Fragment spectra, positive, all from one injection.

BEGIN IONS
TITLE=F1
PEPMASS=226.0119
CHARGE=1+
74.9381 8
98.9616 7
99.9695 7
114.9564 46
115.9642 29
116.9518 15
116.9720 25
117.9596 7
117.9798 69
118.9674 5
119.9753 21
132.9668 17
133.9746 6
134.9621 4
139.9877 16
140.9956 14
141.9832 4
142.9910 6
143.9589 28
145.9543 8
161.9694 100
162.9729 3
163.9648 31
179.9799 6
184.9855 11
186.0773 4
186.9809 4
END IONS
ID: Reads as inorganic or metal-containing ion. It comes off at 8.0 min.

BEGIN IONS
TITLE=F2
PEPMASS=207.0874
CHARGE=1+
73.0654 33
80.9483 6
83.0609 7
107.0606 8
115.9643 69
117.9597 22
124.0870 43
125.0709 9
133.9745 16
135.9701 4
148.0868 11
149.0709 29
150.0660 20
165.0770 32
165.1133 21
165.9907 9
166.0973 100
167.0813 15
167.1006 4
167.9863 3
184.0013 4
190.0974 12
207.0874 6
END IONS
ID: Neutral losses: C2H2O to 165.0770. Fragments with one fitting formula: 148.0868 C8H10N3+, 125.0709 C6H9N2O+, 124.0870 C6H10N3+, 107.0606 C6H7N2+, 83.0609 C4H7N2+. It comes off at 8.2 min.

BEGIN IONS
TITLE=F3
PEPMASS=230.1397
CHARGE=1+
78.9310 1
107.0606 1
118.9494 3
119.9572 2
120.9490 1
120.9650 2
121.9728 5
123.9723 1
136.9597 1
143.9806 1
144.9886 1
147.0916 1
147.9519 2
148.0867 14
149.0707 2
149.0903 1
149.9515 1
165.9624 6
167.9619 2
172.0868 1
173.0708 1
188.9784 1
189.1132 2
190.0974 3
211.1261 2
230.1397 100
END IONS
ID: Composition C12H16N5+; not identified further. A better scan would help confirm this. It comes off at 8.2 min.

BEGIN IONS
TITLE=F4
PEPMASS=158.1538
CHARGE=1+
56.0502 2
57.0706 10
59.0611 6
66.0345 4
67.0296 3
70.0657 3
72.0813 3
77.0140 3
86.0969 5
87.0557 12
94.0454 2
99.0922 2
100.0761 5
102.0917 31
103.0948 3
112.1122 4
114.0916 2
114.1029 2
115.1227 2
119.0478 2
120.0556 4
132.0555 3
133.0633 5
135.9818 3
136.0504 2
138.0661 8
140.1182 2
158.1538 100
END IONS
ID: C9H20NO+; most likely C9H19NO as [M+H]+. No structure assigned. It comes off at 8.2 min.
Annotated peaks: 56.0502 C3H6N+; 57.0706 C4H9+; 70.0657 C4H8N+ (loss of C5H12O); 72.0813 C4H10N+ (loss of C5H10O); 86.0969 C5H12N+ (loss of C4H8O); 100.0761 C5H10NO+ (loss of C4H10); 102.0917 C5H12NO+ (loss of C4H8); 112.1122 C7H14N+ (loss of C2H6O); 114.0916 C6H12NO+ (loss of C3H8); 158.1538 C9H20NO+ (precursor)

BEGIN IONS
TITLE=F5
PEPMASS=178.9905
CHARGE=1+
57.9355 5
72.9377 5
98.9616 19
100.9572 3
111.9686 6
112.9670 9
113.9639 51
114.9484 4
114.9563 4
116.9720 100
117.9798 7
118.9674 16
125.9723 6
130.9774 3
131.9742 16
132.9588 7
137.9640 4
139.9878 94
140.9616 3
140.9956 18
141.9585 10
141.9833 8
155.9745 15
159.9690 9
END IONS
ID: Reads as inorganic or metal-containing ion. It comes off at 8.2 min.

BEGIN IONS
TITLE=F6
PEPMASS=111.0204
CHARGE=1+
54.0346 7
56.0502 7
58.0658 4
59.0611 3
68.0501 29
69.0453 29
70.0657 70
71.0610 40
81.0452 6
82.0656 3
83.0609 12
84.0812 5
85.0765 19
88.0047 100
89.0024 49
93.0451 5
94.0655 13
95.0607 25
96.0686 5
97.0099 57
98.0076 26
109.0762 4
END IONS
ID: Unassigned. It comes off at 8.1 min.

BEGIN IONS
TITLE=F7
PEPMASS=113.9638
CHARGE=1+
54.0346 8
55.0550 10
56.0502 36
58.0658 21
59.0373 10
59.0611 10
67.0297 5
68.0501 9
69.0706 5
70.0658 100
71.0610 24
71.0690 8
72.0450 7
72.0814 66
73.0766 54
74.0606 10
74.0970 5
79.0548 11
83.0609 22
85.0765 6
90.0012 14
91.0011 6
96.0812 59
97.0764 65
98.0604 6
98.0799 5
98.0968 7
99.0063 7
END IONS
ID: Not annotated. It comes off at 8.2 min.

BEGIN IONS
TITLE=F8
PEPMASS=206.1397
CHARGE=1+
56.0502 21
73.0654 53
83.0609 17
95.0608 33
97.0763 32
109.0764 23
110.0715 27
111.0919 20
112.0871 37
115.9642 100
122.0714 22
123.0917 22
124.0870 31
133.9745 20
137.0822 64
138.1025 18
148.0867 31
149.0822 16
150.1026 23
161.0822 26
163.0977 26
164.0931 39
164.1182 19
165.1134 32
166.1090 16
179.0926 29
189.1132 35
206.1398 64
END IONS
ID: Best ion formula, uncertain: C10H16N5+. It comes off at 8.1 min.
Annotated peaks: 56.0502 C3H6N+; 83.0609 C4H7N2+; 95.0608 C5H7N2+; 97.0763 C5H9N2+; 109.0764 C6H9N2+ (loss of C4H7N3); 110.0715 C5H8N3+ (loss of C5H8N2); 111.0919 C6H11N2+ (loss of C4H5N3); 112.0871 C5H10N3+ (loss of C5H6N2); 122.0714 C6H8N3+ (loss of C4H8N2); 123.0917 C7H11N2+ (loss of C3H5N3); 124.0870 C6H10N3+ (loss of C4H6N2); 137.0822 C6H9N4+ (loss of C4H7N); 138.1025 C7H12N3+ (loss of C3H4N2); 148.0867 C8H10N3+ (loss of C2H6N2); 149.0822 C7H9N4+ (loss of C3H7N); 150.1026 C8H12N3+ (loss of C2H4N2); 161.0822 C8H9N4+ (loss of C2H7N); 163.0977 C8H11N4+ (loss of C2H5N); 164.0931 C7H10N5+ (loss of C3H6); 164.1182 C9H14N3+ (loss of CH2N2); 165.1134 C8H13N4+ (loss of C2H3N); 166.1090 C7H12N5+ (loss of C3H4); 189.1132 C10H13N4+ (loss of NH3); 206.1398 C10H16N5+ (precursor)

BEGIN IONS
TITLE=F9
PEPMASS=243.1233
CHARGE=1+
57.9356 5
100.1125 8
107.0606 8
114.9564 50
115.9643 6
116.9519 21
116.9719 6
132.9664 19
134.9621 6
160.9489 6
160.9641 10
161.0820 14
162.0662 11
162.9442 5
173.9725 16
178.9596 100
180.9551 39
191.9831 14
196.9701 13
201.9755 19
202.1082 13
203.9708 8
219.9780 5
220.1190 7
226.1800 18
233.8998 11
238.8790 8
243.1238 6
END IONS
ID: Fragments with one fitting formula: 161.0820 C8H9N4+, 107.0606 C6H7N2+, 100.1125 C6H14N+. It comes off at 8.2 min.

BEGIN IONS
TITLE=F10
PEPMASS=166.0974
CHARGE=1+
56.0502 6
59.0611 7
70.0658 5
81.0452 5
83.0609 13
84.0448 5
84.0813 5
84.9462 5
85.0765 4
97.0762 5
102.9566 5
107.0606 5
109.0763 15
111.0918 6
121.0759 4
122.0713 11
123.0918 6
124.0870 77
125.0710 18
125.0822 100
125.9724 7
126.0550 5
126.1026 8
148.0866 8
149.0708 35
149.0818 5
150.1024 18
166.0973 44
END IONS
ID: C8H12N3O+; most likely C8H11N3O as [M+H]+. No structure assigned. It comes off at 8.2 min.
Annotated peaks: 56.0502 C3H6N+; 59.0611 C2H7N2+; 70.0658 C4H8N+ (loss of C4H4N2O); 81.0452 C4H5N2+ (loss of C4H7NO); 83.0609 C4H7N2+ (loss of C4H5NO); 84.0448 C4H6NO+ (loss of C4H6N2); 84.0813 C5H10N+ (loss of C3H2N2O); 85.0765 C4H9N2+ (loss of C4H3NO); 97.0762 C5H9N2+ (loss of C3H3NO); 107.0606 C6H7N2+ (loss of C2H5NO); 109.0763 C6H9N2+ (loss of C2H3NO); 111.0918 C6H11N2+ (loss of C2HNO); 121.0759 C7H9N2+ (loss of CH3NO); 122.0713 C6H8N3+ (loss of C2H4O); 123.0918 C7H11N2+ (loss of HNCO); 124.0870 C6H10N3+ (loss of C2H2O); 125.0710 C6H9N2O+ (loss of C2H3N); 148.0866 C8H10N3+ (loss of H2O); 149.0708 C8H9N2O+ (loss of NH3); 166.0973 C8H12N3O+ (precursor)

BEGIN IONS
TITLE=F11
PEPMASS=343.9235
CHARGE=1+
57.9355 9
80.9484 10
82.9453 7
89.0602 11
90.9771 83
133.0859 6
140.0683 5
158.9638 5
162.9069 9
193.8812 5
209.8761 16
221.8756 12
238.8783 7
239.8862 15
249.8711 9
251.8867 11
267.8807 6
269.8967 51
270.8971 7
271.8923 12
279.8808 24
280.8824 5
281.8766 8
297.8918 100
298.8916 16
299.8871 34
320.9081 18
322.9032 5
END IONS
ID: Reads as inorganic or metal-containing ion. It comes off at 8.2 min.

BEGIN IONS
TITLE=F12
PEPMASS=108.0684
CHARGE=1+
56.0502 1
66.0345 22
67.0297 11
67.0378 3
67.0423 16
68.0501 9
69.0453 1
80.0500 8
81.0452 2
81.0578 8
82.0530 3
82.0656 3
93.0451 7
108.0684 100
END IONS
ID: Neutral losses: HCN to 81.0578. Fragments with one fitting formula: 93.0451 C5H5N2+. It comes off at 8.0 min.

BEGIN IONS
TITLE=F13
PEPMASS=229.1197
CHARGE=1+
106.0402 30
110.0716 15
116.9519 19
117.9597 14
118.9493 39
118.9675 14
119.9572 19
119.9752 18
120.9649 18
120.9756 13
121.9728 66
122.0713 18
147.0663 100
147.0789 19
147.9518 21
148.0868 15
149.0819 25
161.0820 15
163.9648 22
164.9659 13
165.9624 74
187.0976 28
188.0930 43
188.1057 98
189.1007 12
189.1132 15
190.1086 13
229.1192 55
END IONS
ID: Best ion formula, uncertain: C11H13N6+. This spectrum alone may not be enough to confirm it. It comes off at 8.2 min.
Annotated peaks: 106.0402 C5H4N3+; 110.0716 C5H8N3+; 122.0713 C6H8N3+; 147.0663 C7H7N4+ (loss of C4H6N2); 147.0789 C8H9N3+•; 148.0868 C8H10N3+ (loss of C3H3N3); 149.0819 C7H9N4+ (loss of C4H4N2); 161.0820 C8H9N4+ (loss of C3H4N2); 187.0976 C10H11N4+ (loss of CH2N2); 188.0930 C9H10N5+ (loss of C2H3N); 188.1057 C10H12N4+•; 189.1007 C9H11N5+•; 189.1132 C10H13N4+ (loss of CN2); 229.1192 C11H13N6+ (precursor)

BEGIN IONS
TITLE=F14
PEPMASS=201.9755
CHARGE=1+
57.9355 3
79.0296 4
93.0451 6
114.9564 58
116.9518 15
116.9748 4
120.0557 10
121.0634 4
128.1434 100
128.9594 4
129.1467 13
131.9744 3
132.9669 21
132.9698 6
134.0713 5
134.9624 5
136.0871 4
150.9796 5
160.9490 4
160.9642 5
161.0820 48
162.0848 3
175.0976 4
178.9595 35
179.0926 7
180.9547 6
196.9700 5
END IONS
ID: Reads as inorganic or metal-containing ion. A better scan would help confirm this. It comes off at 8.2 min.

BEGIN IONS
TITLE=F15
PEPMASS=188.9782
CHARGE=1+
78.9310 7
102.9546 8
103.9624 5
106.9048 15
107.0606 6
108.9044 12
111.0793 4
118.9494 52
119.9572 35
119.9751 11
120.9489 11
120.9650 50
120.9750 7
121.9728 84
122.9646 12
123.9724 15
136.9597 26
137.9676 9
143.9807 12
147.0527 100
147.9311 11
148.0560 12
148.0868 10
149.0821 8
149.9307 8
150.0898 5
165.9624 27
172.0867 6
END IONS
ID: Reads as inorganic or metal-containing ion. It comes off at 8.2 min.

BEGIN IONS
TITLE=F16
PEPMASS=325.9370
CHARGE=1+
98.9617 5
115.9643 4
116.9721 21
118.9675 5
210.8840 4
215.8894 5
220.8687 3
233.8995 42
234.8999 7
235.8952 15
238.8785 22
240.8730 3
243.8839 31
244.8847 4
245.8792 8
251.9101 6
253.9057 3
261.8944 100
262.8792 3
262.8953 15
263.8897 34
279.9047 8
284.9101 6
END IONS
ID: Reads as inorganic or metal-containing ion. It comes off at 8.2 min.

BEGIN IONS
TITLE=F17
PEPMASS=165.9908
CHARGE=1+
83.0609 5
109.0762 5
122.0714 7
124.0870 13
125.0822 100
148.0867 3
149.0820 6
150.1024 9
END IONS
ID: Unassigned. It comes off at 8.0 min.

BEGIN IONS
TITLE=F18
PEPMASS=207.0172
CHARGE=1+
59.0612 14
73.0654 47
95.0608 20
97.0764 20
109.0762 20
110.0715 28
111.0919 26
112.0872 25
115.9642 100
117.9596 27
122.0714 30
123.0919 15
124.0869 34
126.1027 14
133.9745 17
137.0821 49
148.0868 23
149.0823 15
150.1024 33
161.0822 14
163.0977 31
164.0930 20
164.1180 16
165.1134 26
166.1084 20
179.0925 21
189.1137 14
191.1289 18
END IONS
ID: Reads as inorganic or metal-containing ion. A better scan would help confirm this. It comes off at 8.1 min.

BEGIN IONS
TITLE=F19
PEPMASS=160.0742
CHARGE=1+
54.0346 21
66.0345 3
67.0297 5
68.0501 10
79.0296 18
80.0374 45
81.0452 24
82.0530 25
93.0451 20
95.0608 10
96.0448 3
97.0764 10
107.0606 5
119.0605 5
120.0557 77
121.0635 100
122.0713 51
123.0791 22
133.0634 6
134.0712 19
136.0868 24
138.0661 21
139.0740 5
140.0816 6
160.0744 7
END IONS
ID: Fragments with one fitting formula: 120.0557 C6H6N3+, 119.0605 C7H7N2+, 97.0764 C5H9N2+, 95.0608 C5H7N2+, 93.0451 C5H5N2+. It comes off at 8.1 min.

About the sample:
Organism or sample type: Homo sapiens
Acquired on: Q Exactive
Sample metadata: material: blood plasma
Title: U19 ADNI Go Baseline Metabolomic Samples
Tags: plasma
Accession: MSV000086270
